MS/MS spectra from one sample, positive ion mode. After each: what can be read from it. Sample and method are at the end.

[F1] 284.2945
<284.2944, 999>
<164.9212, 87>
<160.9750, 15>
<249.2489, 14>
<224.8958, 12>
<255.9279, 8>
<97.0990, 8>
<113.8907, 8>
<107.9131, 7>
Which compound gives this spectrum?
Ion formula probably C18H38NO+. A better scan would help confirm this. RT 1.3 min.

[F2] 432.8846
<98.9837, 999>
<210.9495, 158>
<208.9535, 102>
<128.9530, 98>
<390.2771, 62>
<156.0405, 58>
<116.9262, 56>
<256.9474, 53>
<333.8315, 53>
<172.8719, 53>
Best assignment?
Likely inorganic or metal-containing ion. Estimated probability 0.80. RT 1.5 min.

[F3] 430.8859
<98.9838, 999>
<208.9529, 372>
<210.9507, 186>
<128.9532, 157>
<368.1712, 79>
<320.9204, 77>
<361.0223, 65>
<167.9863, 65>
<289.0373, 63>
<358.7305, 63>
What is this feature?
Likely inorganic or metal-containing ion. Estimated probability 0.80. RT 1.5 min.

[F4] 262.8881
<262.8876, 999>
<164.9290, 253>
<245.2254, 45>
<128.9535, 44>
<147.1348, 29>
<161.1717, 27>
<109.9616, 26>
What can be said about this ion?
Likely inorganic or metal-containing ion. Estimated probability 0.80. RT 1.5 min.

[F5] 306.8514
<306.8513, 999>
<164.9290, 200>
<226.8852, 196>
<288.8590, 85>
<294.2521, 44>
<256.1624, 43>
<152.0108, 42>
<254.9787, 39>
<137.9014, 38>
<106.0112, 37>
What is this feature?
Likely inorganic or metal-containing ion. A better scan would help confirm this. Estimated probability 0.78. RT 1.5 min.

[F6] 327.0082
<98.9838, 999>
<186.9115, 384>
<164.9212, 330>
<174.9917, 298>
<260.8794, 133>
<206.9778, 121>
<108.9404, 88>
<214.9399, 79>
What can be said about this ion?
Ion formula probably C9H19Cl3O4P+. Likely class: Organic phosphoric acids and derivatives. Estimated probability 0.57. RT 1.6 min.
Candidates for C9H18Cl3O4P [M+H]+, with the chance of each: Tris(1-chloro-2-propyl)phosphate, CC(CCl)OP(=O)(OC(C)CCl)OC(C)CCl 0.20; something else 0.80

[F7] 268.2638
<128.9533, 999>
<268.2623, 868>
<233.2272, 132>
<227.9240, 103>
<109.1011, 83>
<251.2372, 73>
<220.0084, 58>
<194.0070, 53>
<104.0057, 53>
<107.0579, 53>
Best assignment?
Losses from the precursor: H2O + NH3 to 233.2272. Small ions: 109.1011 C8H13+. RT 1.8 min.

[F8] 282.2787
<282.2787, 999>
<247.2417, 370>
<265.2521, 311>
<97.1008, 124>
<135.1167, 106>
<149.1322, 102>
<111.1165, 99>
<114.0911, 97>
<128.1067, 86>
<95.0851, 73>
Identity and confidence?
Assigned ions: 265.2521 C18H33O+, 247.2417 C18H31+, 97.1008 C7H13+. A weak lead: FA 18:1 amide, C18H35NO, [M+H]+. Estimated probability 0.61. RT 2.1 min.

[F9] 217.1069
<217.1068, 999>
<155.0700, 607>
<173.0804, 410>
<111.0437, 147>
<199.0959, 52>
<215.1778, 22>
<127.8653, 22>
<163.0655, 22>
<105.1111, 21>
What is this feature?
Tentative formulas, best first: C10H17O5+ (77% of fragment height). Top candidate: [M+H]+ of C10H16O5. Assuming C10H17O5+: assigned ions: 173.0804 C8H13O4+, 155.0700 C8H11O3+. RT 2.3 min.

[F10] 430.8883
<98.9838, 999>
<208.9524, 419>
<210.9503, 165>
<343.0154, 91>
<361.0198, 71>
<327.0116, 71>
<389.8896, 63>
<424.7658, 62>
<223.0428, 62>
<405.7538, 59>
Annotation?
Likely inorganic or metal-containing ion. Estimated probability 0.80. RT 2.5 min.

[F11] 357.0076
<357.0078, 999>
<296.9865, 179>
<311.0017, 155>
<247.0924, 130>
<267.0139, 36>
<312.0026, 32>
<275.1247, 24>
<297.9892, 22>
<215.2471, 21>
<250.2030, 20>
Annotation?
Losses from the precursor: CH2O2 to 311.0017, C2H4O2 to 296.9865. RT 2.6 min.

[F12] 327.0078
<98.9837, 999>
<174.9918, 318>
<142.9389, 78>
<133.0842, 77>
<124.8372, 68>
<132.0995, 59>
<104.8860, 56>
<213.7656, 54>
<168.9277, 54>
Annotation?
Ion formula probably C9H19Cl3O4P+. A better scan would help confirm this. Estimated probability 0.76. RT 2.7 min.
Candidates for C9H18Cl3O4P [M+H]+, with the chance of each: Tris(1-chloro-2-propyl)phosphate, CC(CCl)OP(=O)(OC(C)CCl)OC(C)CCl 0.10; Tris(3-chloropropyl) phosphate, O=P(OCCCCl)(OCCCCl)OCCCCl 0.08; 1-chloropropan-2-yl bis(3-chloropropyl) phosphate, CC(CCl)OP(=O)(OCCCCl)OCCCCl 0.03; something else 0.79

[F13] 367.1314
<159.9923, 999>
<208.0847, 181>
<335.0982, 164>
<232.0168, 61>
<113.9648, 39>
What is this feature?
Composition C17H23N2O5S+; not identified further. A better scan would help confirm this. RT 2.7 min.

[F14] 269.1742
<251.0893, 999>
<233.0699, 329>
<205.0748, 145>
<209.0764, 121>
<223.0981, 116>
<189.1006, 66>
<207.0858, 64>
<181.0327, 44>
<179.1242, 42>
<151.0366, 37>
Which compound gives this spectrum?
Composition C15H25O4+; not identified further. A better scan would help confirm this. Much of the strong signal is not assigned to this ion. RT 2.8 min.

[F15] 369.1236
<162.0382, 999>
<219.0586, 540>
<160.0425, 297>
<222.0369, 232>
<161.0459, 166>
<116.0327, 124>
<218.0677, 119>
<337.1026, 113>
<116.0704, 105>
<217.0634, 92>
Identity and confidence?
Small ions: 116.0704 C5H10NO2+. RT 2.8 min.

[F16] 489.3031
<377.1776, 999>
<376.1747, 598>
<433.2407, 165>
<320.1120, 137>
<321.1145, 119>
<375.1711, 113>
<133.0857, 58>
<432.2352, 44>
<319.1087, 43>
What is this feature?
Losses from the precursor: C4H8 to 433.2407. Small ions: 133.0857 C6H13O3+. RT 3.0 min.

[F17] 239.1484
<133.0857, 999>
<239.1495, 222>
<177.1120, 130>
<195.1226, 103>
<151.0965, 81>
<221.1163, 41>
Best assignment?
Main product ions: 195.1226 C8H19O5+, 177.1120 C8H17O4+, 133.0857 C6H13O3+. [M+H]+ of C10H22O6; best candidate, uncertain: pentaethylene glycol, OCCOCCOCCOCCOCCO. Likely class: Organooxygen compounds. Estimated probability 0.67. RT 3.0 min.
Candidates for C10H22O6 [M+H]+, with the chance of each: pentaethylene glycol, OCCOCCOCCOCCOCCO 0.67; something else 0.33

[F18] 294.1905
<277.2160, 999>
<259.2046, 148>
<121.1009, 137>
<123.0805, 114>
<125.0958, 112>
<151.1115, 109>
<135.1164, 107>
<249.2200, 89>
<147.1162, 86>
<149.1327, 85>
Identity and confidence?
Ion formula probably C13H28NO6+. A better scan would help confirm this. Much of the strong signal is not assigned to this ion. RT 3.2 min.

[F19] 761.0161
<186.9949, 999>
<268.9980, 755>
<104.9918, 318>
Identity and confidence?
Reads as salt cluster ion (C18H27O18Na10+). Estimated probability 0.85. RT 3.3 min.

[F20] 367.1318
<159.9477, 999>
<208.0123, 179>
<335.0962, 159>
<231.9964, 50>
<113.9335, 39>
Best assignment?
Composition C17H23N2O5S+; not identified further. A better scan would help confirm this. RT 3.7 min.

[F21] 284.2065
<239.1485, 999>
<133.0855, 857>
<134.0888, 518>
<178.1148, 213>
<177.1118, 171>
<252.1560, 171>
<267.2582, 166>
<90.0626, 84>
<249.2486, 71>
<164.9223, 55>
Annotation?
Losses from the precursor: C2H7N to 239.1485. RT 3.8 min.

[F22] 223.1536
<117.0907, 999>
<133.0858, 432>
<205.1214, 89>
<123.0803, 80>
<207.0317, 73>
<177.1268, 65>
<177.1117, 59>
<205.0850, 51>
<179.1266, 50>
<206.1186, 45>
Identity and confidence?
Fragments: 133.0858 C6H13O3+, 117.0907 C6H13O2+. [M+H]+ of C10H22O5; best candidate, uncertain: 3,6,9,12-Tetraoxatetradecan-1-ol, CCOCCOCCOCCOCCO. Likely class: Organooxygen compounds. Estimated probability 0.68. RT 3.9 min.
Candidates for C10H22O5 [M+H]+, with the chance of each: 3,6,9,12-Tetraoxatetradecan-1-ol, CCOCCOCCOCCOCCO 0.68; something else 0.32

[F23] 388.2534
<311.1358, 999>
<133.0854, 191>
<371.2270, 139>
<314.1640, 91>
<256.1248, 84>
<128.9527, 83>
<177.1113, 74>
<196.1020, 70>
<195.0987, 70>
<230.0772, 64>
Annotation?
Ion formula probably C16H38NO9+. A better scan would help confirm this. Much of the strong signal is not assigned to this ion. RT 3.9 min.

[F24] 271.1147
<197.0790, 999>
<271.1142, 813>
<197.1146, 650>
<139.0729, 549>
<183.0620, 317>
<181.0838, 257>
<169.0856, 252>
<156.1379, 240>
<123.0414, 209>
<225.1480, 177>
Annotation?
Losses from the precursor: C2H2O3 to 197.1146, C5H8O4 to 139.0729. RT 4.0 min.

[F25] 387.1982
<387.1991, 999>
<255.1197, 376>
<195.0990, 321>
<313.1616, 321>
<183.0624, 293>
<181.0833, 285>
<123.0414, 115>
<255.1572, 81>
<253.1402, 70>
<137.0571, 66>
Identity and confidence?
Fragments: 313.1616 C14H26NaO6+, 255.1197 C11H20NaO5+, 195.0990 C9H16NaO3+. Likely formula C17H32O8 ([M+Na]+, ion C17H32NaO8+). Estimated probability 0.85. RT 4.1 min.

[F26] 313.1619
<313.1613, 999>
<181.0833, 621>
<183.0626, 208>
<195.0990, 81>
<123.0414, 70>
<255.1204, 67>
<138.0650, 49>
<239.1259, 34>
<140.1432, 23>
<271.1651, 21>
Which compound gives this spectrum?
Fragments: 195.0990 C9H16NaO3+, 183.0626 C7H12NaO4+, 181.0833 C8H14NaO3+. Likely formula C14H26O6 ([M+Na]+, ion C14H26NaO6+). Estimated probability 0.87. RT 4.1 min.

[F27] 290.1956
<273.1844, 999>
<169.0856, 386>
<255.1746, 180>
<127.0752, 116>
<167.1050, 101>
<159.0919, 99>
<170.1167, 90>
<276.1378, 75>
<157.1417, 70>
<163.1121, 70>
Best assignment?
Small ions: 127.0752 C7H11O2+. RT 4.1 min.

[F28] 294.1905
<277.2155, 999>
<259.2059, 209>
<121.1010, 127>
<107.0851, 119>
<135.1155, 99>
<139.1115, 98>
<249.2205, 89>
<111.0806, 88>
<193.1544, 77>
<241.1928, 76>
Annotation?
Ion formula probably C13H28NO6+. This ion alone may not settle the call. RT 4.2 min.

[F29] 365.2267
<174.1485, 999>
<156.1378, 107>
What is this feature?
Fragments: 174.1485 C9H20NO2+, 156.1378 C9H18NO+. Ion formula probably C16H33N2O7+. Estimated probability 0.55. RT 4.3 min.

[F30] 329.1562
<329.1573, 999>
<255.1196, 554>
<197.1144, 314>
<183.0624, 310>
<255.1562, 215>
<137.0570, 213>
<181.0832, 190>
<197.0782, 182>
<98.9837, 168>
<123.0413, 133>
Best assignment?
Tentative formulas, best first: C14H26NaO7+ (93% of fragment height). Losses from the precursor: C2H2O3 to 255.1562, C5H8O4 to 197.1144. RT 4.5 min.

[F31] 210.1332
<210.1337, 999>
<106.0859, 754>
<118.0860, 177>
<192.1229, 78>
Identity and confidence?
Fragments: 192.1229 C8H18NO4+, 118.0860 C5H12NO2+, 106.0859 C4H12NO2+. Tentatively bis-tris, OCCN(CCO)C(CO)(CO)CO or a related isomer (C8H19NO5, [M+H]+). Likely class: Organonitrogen compounds. Estimated probability 0.65. RT 4.6 min.
Candidates for C8H19NO5 [M+H]+, with the chance of each: bis-tris, OCCN(CCO)C(CO)(CO)CO 0.33; something else 0.67

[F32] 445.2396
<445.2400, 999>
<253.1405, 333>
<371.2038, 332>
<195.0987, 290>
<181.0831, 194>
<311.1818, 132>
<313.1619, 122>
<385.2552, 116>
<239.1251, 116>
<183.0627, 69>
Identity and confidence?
Main product ions: 371.2038 C17H32NaO7+, 253.1405 C12H22NaO4+, 195.0987 C9H16NaO3+. Ion formula probably C20H38NaO9+. Estimated probability 0.69. RT 4.6 min.

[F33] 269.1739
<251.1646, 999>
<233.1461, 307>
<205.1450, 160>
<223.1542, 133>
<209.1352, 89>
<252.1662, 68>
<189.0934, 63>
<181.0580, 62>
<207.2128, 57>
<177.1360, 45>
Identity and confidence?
Ion formula probably C15H25O4+. Estimated probability 0.80. RT 4.7 min.

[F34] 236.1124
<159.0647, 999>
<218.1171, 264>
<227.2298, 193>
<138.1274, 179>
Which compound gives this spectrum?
Tentatively triacetin, CC(=O)OCC(COC(C)=O)OC(C)=O or a related isomer (C9H14O6, [M+NH4]+). Estimated probability 0.52. RT 4.9 min.
Candidates for C9H14O6 [M+NH4]+, with the chance of each: triacetin, CC(=O)OCC(COC(C)=O)OC(C)=O 0.41; something else 0.59

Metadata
Species: Homo sapiens
Instrument: LTQ Orbitrap Velos
Preparation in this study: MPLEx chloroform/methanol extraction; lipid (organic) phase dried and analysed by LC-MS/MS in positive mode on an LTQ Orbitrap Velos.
Method: lipidomics, positive mode
Time: 24 hours
Material: Calu-3 2B4 cells
Treatment: MERS-CoV expressing RFP infection
Title: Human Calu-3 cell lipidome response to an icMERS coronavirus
